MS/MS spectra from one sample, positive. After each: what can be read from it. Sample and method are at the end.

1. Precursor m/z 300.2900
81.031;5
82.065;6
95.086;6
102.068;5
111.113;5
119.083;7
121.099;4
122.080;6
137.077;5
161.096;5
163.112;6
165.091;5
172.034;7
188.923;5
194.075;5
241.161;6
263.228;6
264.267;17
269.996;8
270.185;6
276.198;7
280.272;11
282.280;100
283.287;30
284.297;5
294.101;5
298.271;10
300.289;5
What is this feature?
The ion is C18H38NO2+. Retention time: 261 s.

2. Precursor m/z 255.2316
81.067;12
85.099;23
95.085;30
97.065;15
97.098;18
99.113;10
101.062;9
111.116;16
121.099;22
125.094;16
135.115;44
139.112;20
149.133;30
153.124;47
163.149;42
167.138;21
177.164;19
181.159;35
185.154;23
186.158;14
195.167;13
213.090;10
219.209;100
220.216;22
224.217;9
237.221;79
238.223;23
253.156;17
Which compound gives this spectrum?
The ion is C16H31O2+. A better scan would help confirm this. Much of the strong signal is not assigned to this ion. Retention time: 280 s.

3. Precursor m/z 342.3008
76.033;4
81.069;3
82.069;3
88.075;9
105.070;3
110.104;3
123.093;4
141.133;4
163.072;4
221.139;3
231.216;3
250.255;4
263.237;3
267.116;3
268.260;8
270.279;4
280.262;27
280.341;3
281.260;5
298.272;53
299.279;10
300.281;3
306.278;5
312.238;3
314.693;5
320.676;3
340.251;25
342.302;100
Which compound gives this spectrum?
Small ions: 105.070 C8H9+, 88.075 C4H10NO+, 81.069 C6H9+. Retention time: 267 s.

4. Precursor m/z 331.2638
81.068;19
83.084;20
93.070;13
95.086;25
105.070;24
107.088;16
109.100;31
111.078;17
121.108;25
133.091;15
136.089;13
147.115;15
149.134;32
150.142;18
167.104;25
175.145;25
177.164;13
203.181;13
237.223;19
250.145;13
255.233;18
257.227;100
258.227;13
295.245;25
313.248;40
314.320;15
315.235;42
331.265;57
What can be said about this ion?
Small ions: 109.100 C8H13+, 93.070 C7H9+. Retention time: 273 s.

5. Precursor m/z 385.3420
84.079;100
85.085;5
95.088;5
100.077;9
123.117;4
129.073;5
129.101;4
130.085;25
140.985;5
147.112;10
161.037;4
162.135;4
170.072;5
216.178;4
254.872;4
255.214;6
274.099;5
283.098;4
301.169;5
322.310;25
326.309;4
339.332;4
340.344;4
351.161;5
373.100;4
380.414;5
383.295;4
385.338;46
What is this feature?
The ion is C22H45N2O3+. Retention time: 279 s.

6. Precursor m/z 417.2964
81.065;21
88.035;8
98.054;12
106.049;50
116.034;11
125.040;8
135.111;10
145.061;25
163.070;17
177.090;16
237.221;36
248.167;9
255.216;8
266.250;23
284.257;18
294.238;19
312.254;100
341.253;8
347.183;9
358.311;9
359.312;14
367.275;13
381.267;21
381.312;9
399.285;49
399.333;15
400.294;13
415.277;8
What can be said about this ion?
Tentative composition C21H41N2O6+. A better scan would help confirm this. Retention time: 273 s.

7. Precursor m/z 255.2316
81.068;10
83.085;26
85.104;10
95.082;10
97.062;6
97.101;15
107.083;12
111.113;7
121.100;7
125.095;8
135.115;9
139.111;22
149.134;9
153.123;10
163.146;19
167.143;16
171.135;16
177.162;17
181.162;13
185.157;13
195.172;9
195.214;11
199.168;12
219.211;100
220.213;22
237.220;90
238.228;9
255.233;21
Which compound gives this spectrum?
The ion is C16H31O2+. A better scan would help confirm this. Retention time: 282 s.

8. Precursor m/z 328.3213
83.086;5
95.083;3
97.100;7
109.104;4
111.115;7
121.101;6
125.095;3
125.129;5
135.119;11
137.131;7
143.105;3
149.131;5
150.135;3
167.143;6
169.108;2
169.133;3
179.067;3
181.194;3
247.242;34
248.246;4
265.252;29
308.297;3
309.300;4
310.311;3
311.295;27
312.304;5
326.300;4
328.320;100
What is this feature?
Probably FA 18:1 ethyl ester, C20H38O2, as [M+NH4]+. Retention time: 268 s.

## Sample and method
Species: Homo sapiens
Instrument: maXis
Material: feces
Clinical group: healthy
Method: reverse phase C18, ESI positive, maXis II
Extract: methanol-water (1:1)
Title: twin study
Tags: fecal, NAFLD, twins
MassIVE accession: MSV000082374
